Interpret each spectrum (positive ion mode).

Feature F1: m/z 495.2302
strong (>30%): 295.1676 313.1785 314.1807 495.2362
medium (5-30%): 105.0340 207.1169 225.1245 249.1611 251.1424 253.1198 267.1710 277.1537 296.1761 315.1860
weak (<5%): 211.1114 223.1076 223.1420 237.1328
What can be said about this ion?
Candidate ion formulas, none certain: C28H35N2O4S+ (score 0.08, explains 100%). Eluted at 4.9 min.

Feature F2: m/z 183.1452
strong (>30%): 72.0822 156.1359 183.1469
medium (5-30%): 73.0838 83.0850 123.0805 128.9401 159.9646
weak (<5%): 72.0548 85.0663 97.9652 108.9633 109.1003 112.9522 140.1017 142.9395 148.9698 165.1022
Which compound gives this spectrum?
No annotation. Eluted at 3.2 min.

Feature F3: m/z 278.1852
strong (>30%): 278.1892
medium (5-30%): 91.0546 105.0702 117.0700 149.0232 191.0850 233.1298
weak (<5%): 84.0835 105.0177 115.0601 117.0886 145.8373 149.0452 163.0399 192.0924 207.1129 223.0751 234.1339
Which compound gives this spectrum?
Candidate ion formulas, none certain: C15H24N3O2+ (score 0.30, explains 62%). Eluted at 3.7 min.

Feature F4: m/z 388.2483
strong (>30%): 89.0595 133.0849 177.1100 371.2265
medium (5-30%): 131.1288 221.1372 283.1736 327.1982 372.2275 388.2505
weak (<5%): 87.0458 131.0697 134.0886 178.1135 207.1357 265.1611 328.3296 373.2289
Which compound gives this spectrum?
Low-mass fragments fit 131.1288 C5H15N4+, 89.0595 C4H9O2+. Often a marker: 89.0595 (polyethylene glycol unit); isomers are possible. Eluted at 0.5 min.

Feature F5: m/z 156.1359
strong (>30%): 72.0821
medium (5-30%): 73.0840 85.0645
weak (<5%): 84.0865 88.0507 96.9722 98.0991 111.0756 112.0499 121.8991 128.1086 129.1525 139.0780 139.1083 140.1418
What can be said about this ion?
Ion formula probably C9H18NO+. Confidence 0.67. Eluted at 0.6 min.

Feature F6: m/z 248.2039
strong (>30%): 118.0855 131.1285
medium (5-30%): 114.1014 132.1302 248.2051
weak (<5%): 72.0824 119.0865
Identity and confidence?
No annotation. Eluted at 0.5 min.

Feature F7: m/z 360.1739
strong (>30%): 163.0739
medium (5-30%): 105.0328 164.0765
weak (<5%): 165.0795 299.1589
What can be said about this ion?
Candidate ion formulas, none certain: C20H27NO3P+ (score 0.22, explains 100%). Eluted at 4.3 min.

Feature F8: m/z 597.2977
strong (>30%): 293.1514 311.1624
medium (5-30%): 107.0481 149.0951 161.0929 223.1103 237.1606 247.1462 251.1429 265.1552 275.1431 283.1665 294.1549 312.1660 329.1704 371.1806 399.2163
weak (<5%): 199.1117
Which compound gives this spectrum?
Ion C34H45O9+, likely [M+H]+ of C34H44O9; structure open. Class: Prenol lipids. Confidence 0.82. Eluted at 7.3 min.

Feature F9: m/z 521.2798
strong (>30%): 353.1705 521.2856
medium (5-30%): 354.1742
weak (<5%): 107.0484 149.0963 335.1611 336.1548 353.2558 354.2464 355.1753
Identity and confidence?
Candidate ion formulas, none certain: C25H47O7P2+ (score 0.15, explains 100%). Eluted at 7.3 min.

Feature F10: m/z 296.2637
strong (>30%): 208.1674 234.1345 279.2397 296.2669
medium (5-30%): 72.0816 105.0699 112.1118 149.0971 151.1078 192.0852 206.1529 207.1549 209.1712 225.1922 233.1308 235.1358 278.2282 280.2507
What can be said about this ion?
Low-mass fragments fit 72.0816 C4H10N+. Eluted at 0.7 min.

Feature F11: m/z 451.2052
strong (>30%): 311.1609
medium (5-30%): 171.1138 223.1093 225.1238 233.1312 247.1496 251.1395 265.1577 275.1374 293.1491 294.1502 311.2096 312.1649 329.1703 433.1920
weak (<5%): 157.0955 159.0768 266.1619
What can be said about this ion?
Candidate ion formulas, none certain: C22H31N2O8+ (score 0.18, explains 97%). Eluted at 8.2 min.

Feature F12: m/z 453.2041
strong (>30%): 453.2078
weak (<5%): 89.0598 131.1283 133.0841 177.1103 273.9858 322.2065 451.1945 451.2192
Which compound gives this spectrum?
Low-mass fragments fit 131.1283 C5H15N4+, 89.0598 C4H9O2+. Often a marker: 89.0598 (polyethylene glycol unit); isomers are possible. Eluted at 0.4 min.

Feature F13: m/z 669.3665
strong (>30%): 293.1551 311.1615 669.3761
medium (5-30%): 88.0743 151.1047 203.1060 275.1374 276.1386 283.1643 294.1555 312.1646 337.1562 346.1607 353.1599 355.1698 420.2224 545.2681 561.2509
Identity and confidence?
Low-mass fragments fit 88.0743 C4H10NO+. Eluted at 8.2 min.

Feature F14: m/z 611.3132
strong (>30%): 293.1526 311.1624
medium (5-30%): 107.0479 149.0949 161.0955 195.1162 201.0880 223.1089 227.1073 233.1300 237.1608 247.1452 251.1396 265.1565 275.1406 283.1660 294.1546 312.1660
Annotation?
Ion C35H47O9+, likely [M+H]+ of C35H46O9; structure open. A better scan would help confirm this. Confidence 0.73. Eluted at 8.2 min.

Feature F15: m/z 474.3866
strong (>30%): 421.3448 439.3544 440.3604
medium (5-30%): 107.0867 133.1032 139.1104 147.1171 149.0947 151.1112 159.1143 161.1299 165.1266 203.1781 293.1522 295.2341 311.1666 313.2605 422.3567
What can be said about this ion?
Low-mass fragments fit 107.0867 C8H11+. Eluted at 8.0 min.

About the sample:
Organism or sample type: Euphorbia lathyris
Instrument: Maxis II q-TOF
Study design: Untargeted LC-MS/MS profiling of various Euphorbia species and plant parts (stems, trunks, pools) with QC and solvent blank runs. The design compares species, with no intervention.
Preparation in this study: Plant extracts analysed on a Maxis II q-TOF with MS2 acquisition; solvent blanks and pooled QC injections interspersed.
Material: stem
Dataset: Various plant parts
MassIVE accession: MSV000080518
